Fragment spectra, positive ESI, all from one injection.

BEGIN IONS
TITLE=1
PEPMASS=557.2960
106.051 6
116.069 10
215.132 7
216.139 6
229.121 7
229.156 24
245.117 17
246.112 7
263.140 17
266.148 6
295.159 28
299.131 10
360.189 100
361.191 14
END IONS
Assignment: Ion C29H41N4O7+, likely [M+H]+ of C29H40N4O7; structure open. A better scan would help confirm this. Confidence 0.74. It comes off at 270 s.
Assigned peaks: 360.189: C19H26N3O4+; 295.159: C10H23N4O6+; 266.148: C13H20N3O3+; 246.112: C14H16NO3+; 245.117: C15H17O3+; 229.121: C15H17O2+; 216.139: C14H18NO+; 106.051: C3H8NO3+

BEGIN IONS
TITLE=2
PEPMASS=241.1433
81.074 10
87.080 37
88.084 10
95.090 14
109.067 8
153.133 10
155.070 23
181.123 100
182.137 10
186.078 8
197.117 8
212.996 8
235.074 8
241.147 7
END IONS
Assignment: Tentative composition C13H21O4+. Another ion of the same compound would help confirm this. Confidence 0.71. It comes off at 296 s.
Assigned peaks: 197.117: C11H17O3+; 181.123: C11H17O2+; 155.070: C8H11O3+; 87.080: C5H11O+

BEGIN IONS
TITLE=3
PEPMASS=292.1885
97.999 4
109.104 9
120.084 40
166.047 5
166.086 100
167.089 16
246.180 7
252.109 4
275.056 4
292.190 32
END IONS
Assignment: Ion C17H26NO3+, likely [M+H]+ of C17H25NO3; structure open. A better scan would help confirm this. Confidence 0.91. It comes off at 302 s.
Assigned peaks: 292.190: C17H26NO3+ (precursor); 166.086: C9H12NO2+
Structure candidates for C17H25NO3 [M+H]+, most likely first: 0.17 Phe-C8:0, CCCCCCCC(=O)NC(Cc1ccccc1)C(=O)O; 0.83 not listed

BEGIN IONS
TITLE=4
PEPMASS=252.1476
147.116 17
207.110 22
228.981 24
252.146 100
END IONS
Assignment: Tentative composition C16H18N3+. A better scan would help confirm this. It comes off at 276 s.

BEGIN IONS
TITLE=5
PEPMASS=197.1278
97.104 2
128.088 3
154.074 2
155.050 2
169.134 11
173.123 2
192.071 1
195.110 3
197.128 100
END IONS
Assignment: Tentative composition C10H17N2O2+. Confidence 0.52. It comes off at 332 s.
Assigned peaks: 197.128: C10H17N2O2+ (precursor); 169.134: C9H17N2O+

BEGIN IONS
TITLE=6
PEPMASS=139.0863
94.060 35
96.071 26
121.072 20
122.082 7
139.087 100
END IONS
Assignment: Ion C7H11N2O+, likely [M+H]+ of C7H10N2O; structure open. It comes off at 317 s.

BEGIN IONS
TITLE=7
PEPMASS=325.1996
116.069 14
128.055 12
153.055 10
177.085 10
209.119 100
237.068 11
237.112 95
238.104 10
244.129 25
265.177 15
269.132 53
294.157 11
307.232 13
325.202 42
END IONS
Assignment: Ion C18H29O5+, likely [M+H]+ of C18H28O5; structure open. A better scan would help confirm this. Confidence 0.77. It comes off at 337 s.
Assigned peaks: 325.202: C18H29O5+ (precursor); 265.177: C16H25O3+; 237.112: C13H17O4+; 209.119: C12H17O3+; 153.055: C8H9O3+

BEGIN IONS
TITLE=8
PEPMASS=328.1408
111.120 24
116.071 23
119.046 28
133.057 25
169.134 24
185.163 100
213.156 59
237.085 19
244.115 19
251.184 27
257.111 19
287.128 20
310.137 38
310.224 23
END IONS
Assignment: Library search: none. No confident formula. Low-mass fragments fit 116.071 C5H10NO2+. It comes off at 277 s.

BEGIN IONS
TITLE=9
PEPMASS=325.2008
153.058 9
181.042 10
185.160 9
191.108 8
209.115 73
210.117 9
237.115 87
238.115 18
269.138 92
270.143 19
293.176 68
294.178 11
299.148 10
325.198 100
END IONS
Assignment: Ion C18H29O5+, likely [M+H]+ of C18H28O5; structure open. A better scan would help confirm this. Confidence 0.77. It comes off at 339 s.
Assigned peaks: 325.198: C18H29O5+ (precursor); 293.176: C17H25O4+; 269.138: C14H21O5+; 209.115: C12H17O3+; 191.108: C12H15O2+

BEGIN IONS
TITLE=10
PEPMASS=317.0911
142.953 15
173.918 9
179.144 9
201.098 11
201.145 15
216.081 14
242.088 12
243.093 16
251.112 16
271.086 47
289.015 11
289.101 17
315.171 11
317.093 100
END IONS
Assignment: Composition C19H13N2O3+; not identified further. A better scan would help confirm this. It comes off at 303 s.

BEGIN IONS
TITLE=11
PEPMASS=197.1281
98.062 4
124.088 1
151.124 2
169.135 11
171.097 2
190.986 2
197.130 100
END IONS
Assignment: Tentative composition C10H17N2O2+. Confidence 0.76. It comes off at 335 s.
Assigned peaks: 197.130: C10H17N2O2+ (precursor); 169.135: C9H17N2O+; 151.124: C9H15N2+

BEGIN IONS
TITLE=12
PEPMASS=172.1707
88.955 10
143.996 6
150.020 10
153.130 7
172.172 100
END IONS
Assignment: Tentative composition C10H22NO+. A better scan would help confirm this. It comes off at 287 s.

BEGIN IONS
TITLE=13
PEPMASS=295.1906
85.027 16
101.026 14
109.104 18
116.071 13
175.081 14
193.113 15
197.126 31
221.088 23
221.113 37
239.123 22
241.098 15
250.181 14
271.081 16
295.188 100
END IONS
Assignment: Composition C17H27O4+; not identified further. A better scan would help confirm this. Some main peaks are unassigned, so the spectrum may be mixed. It comes off at 308 s.

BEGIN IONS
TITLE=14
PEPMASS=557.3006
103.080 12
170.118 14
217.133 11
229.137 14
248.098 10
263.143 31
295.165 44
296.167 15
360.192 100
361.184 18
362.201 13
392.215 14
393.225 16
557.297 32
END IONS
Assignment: Tentative composition C29H41N4O7+. A better scan would help confirm this. Confidence 0.73. It comes off at 273 s.
Assigned peaks: 557.297: C29H41N4O7+ (precursor); 361.184: C18H25N4O4+; 263.143: C19H19O+; 217.133: C13H17N2O+; 170.118: C9H16NO2+

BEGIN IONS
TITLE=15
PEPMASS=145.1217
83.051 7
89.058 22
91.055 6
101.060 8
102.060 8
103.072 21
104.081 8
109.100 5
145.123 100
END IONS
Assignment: Ion C8H17O2+, likely [M+H]+ of C8H16O2; structure open. A better scan would help confirm this. Confidence 0.87. It comes off at 276 s.
Assigned peaks: 145.123: C8H17O2+ (precursor); 109.100: C8H13+; 101.060: C5H9O2+
Structure candidates for C8H16O2 [M+H]+, most likely first: 0.30 Methyl heptanoate, CCCCCCC(=O)OC; 0.24 octanoate, CCCCCCCC(=O)O; 0.05 Isobutyl butyrate, CCCC(=O)OCC(C)C; 0.41 not listed

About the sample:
Species: Staphylococcus warneri
MS platform: maXis
Setting: healthy human skin isolate
Medium: Tryptic Soy Broth
Extract: methanol
Material: bacterial culture supernatant extract
Study: Staphylococcus healthy skin isolates
Accession: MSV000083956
